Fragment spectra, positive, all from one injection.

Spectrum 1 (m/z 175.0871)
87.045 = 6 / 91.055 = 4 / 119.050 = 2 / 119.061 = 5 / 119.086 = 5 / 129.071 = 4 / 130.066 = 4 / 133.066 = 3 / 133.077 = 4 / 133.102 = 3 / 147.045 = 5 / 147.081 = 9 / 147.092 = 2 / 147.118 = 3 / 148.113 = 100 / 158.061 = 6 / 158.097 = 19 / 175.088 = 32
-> Likely formula C10H10N2O ([M+H]+, ion C10H11N2O+). CE 30.

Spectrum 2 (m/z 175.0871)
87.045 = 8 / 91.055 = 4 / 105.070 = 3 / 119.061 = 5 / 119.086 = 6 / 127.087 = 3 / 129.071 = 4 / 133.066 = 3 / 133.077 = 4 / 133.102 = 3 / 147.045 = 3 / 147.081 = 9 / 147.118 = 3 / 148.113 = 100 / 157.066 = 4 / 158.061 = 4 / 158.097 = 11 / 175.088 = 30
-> Likely formula C10H10N2O ([M+H]+, ion C10H11N2O+). CE 30.

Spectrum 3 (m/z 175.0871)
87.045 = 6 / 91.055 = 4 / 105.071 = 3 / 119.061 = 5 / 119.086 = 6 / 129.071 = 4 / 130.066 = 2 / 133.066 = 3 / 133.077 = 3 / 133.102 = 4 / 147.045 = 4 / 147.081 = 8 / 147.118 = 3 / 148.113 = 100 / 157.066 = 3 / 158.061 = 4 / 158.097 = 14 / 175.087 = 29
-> Likely formula C10H10N2O ([M+H]+, ion C10H11N2O+). CE 30.

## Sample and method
Mass spectrometer: Thermo Orbitrap Exploris 480
Clinical group: ME/CFS patient
Material: feces
Extract: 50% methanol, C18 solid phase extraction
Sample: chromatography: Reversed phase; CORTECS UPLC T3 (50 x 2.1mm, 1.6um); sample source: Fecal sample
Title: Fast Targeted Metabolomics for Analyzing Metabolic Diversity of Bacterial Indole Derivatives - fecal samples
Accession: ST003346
